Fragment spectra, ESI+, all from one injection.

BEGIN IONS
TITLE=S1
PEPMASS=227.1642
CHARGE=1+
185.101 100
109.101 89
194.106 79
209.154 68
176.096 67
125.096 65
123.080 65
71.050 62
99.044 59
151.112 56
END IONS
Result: C13H23O3+; most likely C13H22O3 as [M+H]+. No structure assigned. (p = 0.83). Eluted at 229 s.
Peak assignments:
- 71.050 = C4H7O+
- 99.044 = C5H7O2+
- 109.101 = C8H13+
- 123.080 = C8H11O+
- 151.112 = C10H15O+
- 209.154 = C13H21O2+

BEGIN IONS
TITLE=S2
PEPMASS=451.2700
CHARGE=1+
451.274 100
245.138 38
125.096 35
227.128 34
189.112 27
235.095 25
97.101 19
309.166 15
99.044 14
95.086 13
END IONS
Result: Fragments with one fitting formula: 99.044 C5H7O2+, 97.101 C7H13+, 95.086 C7H11+. Formula: undetermined. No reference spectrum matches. Eluted at 234 s.

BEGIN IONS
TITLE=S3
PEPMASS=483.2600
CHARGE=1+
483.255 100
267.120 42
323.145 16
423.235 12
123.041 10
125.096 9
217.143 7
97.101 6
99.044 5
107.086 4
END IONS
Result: Fragments with one fitting formula: 107.086 C8H11+, 97.101 C7H13+. Formula: undetermined. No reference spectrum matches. Eluted at 226 s.

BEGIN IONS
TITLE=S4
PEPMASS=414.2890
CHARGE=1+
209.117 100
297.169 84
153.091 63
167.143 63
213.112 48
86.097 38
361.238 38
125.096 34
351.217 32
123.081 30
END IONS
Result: Fragments with one fitting formula: 123.081 C8H11O+, 86.097 C5H12N+. Often a marker: 86.097 (leucine or isoleucine immonium); isomers are possible. Formula: undetermined. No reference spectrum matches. Eluted at 222 s.

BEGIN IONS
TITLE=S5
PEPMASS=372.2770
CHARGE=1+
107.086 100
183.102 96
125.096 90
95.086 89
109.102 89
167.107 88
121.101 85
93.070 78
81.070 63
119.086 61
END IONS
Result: Fragments with one fitting formula: 119.086 C9H11+, 109.102 C8H13+, 107.086 C8H11+, 95.086 C7H11+, 93.070 C7H9+, 81.070 C6H9+. Formula: undetermined. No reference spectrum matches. Eluted at 232 s.

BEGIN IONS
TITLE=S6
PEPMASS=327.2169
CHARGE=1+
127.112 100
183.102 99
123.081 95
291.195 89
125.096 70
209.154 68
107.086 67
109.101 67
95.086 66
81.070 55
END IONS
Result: C18H31O5+; most likely C18H30O5 as [M+H]+. No structure assigned. (p = 0.75). Eluted at 203 s.
Peak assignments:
- 81.070 = C6H9+
- 95.086 = C7H11+
- 107.086 = C8H11+
- 109.101 = C8H13+
- 123.081 = C8H11O+
- 127.112 = C8H15O+
- 183.102 = C10H15O3+
- 209.154 = C13H21O2+
- 291.195 = C18H27O3+

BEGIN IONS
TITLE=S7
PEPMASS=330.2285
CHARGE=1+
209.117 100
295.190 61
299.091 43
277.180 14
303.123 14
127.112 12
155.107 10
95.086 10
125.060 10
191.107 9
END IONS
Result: C17H32NO5+; most likely C17H28O5 as [M+NH4]+. No structure assigned. Much of the strong signal is not assigned to this ion. Eluted at 209 s.

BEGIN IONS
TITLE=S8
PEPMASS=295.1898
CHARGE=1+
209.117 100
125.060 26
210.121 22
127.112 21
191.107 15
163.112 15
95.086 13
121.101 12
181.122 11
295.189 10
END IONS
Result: C17H27O4+; most likely C17H26O4 as [M+H]+. No structure assigned. (p = 0.87). Eluted at 206 s.
Peak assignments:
- 95.086 = C7H11+
- 125.060 = C7H9O2+
- 127.112 = C8H15O+
- 163.112 = C11H15O+
- 181.122 = C11H17O2+
- 191.107 = C12H15O2+
- 209.117 = C12H17O3+
- 295.189 = C17H27O4+ precursor

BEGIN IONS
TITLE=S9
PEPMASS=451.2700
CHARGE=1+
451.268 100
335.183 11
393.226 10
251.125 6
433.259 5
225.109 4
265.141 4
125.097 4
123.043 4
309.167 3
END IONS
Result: Best ion formula, uncertain: C25H39O7+. This scan alone may not settle the call. (p = 0.76). Eluted at 210 s.
Peak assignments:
- 123.043 = C7H7O2+
- 393.226 = C22H33O6+
- 433.259 = C25H37O6+
- 451.268 = C25H39O7+ precursor

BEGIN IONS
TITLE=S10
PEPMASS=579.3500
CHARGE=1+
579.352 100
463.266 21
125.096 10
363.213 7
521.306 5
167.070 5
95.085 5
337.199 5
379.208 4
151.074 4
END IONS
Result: Best ion formula, uncertain: C32H51O9+. This scan alone may not settle the call. (p = 0.51). Eluted at 232 s.
Peak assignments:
- 95.085 = C7H11+
- 151.074 = C9H11O2+
- 167.070 = C9H11O3+
- 579.352 = C32H51O9+ precursor

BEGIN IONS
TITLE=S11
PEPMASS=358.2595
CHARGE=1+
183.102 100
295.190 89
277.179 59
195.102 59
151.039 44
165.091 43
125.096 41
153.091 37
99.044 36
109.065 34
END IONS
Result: C19H36NO5+; most likely C19H32O5 as [M+NH4]+. No structure assigned. (p = 0.81). Eluted at 188 s.
Peak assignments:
- 99.044 = C5H7O2+
- 109.065 = C7H9O+
- 151.039 = C8H7O3+
- 153.091 = C9H13O2+
- 165.091 = C10H13O2+
- 183.102 = C10H15O3+
- 195.102 = C11H15O3+
- 277.179 = C17H25O3+
- 295.190 = C17H27O4+

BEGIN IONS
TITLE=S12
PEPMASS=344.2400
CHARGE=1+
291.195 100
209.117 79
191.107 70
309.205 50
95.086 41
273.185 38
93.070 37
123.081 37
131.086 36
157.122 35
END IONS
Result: Best ion formula, uncertain: C16H35NNaO5+. This ion alone may not settle the call. (p = 0.81). Eluted at 228 s.
Peak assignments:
- 93.070 = C7H9+
- 95.086 = C7H11+
- 123.081 = C8H11O+
- 131.086 = C10H11+
- 157.122 = C9H17O2+

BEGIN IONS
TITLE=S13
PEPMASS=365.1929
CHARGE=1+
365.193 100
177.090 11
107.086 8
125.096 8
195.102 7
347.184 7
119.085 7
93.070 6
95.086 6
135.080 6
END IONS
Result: Best ion formula, uncertain: C18H30NaO6+. (p = 0.63). Eluted at 239 s.
Peak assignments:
- 93.070 = C7H9+
- 95.086 = C7H11+
- 107.086 = C8H11+
- 119.085 = C9H11+
- 135.080 = C9H11O+
- 177.090 = C9H14NaO2+
- 195.102 = C11H15O3+
- 347.184 = C18H28NaO5+
- 365.193 = C18H30NaO6+ precursor

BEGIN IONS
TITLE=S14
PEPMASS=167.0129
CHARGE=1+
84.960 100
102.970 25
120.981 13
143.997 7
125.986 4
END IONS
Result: Likely inorganic or metal-containing ion. (p = 0.80). Eluted at 215 s.

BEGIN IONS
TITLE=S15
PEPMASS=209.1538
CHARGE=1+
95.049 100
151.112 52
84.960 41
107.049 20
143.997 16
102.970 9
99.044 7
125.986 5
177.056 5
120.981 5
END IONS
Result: C13H21O2+; most likely C13H20O2 as [M+H]+. No structure assigned. (p = 0.81). Eluted at 249 s.
Peak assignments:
- 95.049 = C6H7O+
- 99.044 = C5H7O2+
- 107.049 = C7H7O+
- 151.112 = C10H15O+

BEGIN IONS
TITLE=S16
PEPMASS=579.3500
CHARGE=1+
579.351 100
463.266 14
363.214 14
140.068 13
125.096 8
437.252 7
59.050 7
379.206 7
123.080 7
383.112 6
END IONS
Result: Best ion formula, uncertain: C32H51O9+. This ion alone may not settle the call. Eluted at 245 s.

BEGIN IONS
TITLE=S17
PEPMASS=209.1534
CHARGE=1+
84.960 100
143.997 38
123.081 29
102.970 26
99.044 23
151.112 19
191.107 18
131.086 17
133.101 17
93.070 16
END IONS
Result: C13H21O2+; most likely C13H20O2 as [M+H]+. No structure assigned. Much of the strong signal is not assigned to this ion. Eluted at 229 s.

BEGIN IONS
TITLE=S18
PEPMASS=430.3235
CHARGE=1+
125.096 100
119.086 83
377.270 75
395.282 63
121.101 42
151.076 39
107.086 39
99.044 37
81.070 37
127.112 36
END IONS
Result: Fragments with one fitting formula: 119.086 C9H11+, 107.086 C8H11+, 99.044 C5H7O2+, 81.070 C6H9+. Formula: undetermined. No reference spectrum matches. Eluted at 239 s.

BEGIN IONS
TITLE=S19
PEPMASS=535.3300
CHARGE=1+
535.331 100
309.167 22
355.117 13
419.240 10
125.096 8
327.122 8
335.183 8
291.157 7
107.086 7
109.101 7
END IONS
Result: Fragments with one fitting formula: 109.101 C8H13+, 107.086 C8H11+. Formula: undetermined. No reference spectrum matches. Eluted at 233 s.

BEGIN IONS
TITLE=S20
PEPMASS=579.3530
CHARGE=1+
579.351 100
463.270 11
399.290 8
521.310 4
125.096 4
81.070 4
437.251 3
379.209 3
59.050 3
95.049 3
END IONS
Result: Best ion formula, uncertain: C32H51O9+. (p = 0.51). Eluted at 220 s.
Peak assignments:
- 59.050 = C3H7O+
- 81.070 = C6H9+
- 95.049 = C6H7O+
- 399.290 = C26H39O3+
- 463.270 = C26H39O7+
- 521.310 = C29H45O8+
- 579.351 = C32H51O9+ precursor

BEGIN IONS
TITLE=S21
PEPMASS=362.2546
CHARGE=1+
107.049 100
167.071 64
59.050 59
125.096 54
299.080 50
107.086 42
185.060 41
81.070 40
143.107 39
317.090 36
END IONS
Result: C18H36NO6+; most likely C18H32O6 as [M+NH4]+. No structure assigned. This scan alone may not settle the call. (p = 0.87). Eluted at 193 s.
Peak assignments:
- 59.050 = C3H7O+
- 81.070 = C6H9+
- 107.049 = C7H7O+
- 107.086 = C8H11+
- 143.107 = C8H15O2+
- 167.071 = C9H11O3+
Chance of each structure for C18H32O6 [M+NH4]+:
- delta14-10-PhytoF, CCC(O)C=CC1OC(C(O)CCCCCCCC(=O)O)CC1O (4%)
- delta14-9-PhytoF, CCC(O)C=CC(O)C1CC(O)C(CCCCCCCC(=O)O)O1 (4%)
- FA 18:2+4O, CCC(O)C1CC(O)C(C=CC(O)CCCCCCCC(=O)O)O1 (3%)
- not listed (89%)

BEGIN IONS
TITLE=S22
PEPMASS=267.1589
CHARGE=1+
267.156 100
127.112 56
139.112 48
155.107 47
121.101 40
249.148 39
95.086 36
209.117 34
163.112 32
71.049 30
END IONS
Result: Neutral losses: H2O to 249.148. Candidate ion formulas, none certain: C15H23O4+ (95% of fragment height). Under C15H23O4+: peaks explained: 249.148 C15H21O3+, 209.117 C12H17O3+, 163.112 C11H15O+, 155.107 C9H15O2+, 139.112 C9H15O+, 127.112 C8H15O+, 95.086 C7H11+, 71.049 C4H7O+. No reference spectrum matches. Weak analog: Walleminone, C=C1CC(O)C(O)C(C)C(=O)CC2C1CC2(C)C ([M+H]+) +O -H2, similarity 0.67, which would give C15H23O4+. Eluted at 216 s.

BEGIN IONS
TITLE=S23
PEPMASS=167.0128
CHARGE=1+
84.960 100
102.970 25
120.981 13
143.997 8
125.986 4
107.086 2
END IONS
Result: Probably not a sample metabolite as such: calcium adduct ion, CaC5H7N2O2+. (p = 0.89). Eluted at 240 s.

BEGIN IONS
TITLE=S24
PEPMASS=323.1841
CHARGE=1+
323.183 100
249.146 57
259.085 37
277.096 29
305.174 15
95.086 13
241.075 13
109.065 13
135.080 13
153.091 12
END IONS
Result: Best ion formula, uncertain: C16H28NaO5+. This scan alone may not settle the call. (p = 0.73). Eluted at 194 s.
Peak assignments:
- 95.086 = C7H11+
- 109.065 = C7H9O+
- 135.080 = C9H11O+
- 153.091 = C9H13O2+
- 249.146 = C13H22NaO3+
- 305.174 = C16H26NaO4+
- 323.183 = C16H28NaO5+ precursor

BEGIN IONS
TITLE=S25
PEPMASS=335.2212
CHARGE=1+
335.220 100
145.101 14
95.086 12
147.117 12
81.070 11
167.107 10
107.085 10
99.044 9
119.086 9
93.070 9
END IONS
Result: Ion formula C20H31O4+; adduct and structure open. This scan alone may not settle the call. (p = 0.98). Eluted at 230 s.
Peak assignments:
- 81.070 = C6H9+
- 93.070 = C7H9+
- 95.086 = C7H11+
- 99.044 = C5H7O2+
- 107.085 = C8H11+
- 119.086 = C9H11+
- 145.101 = C11H13+
- 147.117 = C11H15+
- 167.107 = C10H15O2+
- 335.220 = C20H31O4+ precursor

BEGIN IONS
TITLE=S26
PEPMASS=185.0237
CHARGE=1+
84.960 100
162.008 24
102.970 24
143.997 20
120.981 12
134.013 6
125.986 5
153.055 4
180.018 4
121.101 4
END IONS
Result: Probably not a sample metabolite as such: calcium adduct ion, CaC5H9N2O3+. (p = 0.93). Eluted at 234 s.

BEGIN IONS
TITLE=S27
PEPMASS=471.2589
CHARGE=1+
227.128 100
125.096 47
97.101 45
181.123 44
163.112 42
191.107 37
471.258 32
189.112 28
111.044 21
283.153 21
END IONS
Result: Best ion formula, uncertain: C24H39O9+. (p = 0.88). Eluted at 246 s.
Peak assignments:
- 97.101 = C7H13+
- 111.044 = C6H7O2+
- 163.112 = C11H15O+
- 181.123 = C11H17O2+
- 189.112 = C9H17O4+
- 191.107 = C12H15O2+
- 227.128 = C12H19O4+
- 283.153 = C15H23O5+
- 471.258 = C24H39O9+ precursor

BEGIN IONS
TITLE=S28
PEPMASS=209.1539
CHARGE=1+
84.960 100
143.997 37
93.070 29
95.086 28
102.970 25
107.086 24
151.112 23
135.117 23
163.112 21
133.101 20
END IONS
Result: Ion formula C13H21O2+; adduct and structure open. (p = 0.99). Eluted at 200 s.
Peak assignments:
- 93.070 = C7H9+
- 95.086 = C7H11+
- 107.086 = C8H11+
- 135.117 = C10H15+
- 151.112 = C10H15O+
- 163.112 = C11H15O+
Chance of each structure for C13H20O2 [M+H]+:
- CC(=O)C=CC12OC1(C)CCCC2(C)C (25%)
- CC1CC=C2C(C)(C)CC(=O)CC2(C)O1 (4%)
- not listed (71%)

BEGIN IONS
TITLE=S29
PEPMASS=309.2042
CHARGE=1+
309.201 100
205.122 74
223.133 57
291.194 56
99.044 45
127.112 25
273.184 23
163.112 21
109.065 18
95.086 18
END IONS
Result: Neutral losses: H2O to 291.194, 2 H2O to 273.184. Fragments with one fitting formula: 95.086 C7H11+. Formula: undetermined. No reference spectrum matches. Eluted at 220 s.

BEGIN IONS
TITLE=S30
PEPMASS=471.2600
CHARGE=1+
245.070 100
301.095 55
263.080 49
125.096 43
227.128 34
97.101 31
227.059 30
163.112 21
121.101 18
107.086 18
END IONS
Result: C24H39O9+; most likely C24H38O9 as [M+H]+. No structure assigned. (p = 0.75). Eluted at 235 s.
Peak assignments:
- 97.101 = C7H13+
- 107.086 = C8H11+
- 163.112 = C11H15O+
- 227.128 = C12H19O4+

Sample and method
Source: Homo sapiens
Acquired on: Q Exactive
Clinical group: healthy
Extract: ethanol-water (9:1)
Method: C18 positive ESI, Q Exactive
Material: nasal cavity
Study: Amerindians UrbanizationGradient
Accession: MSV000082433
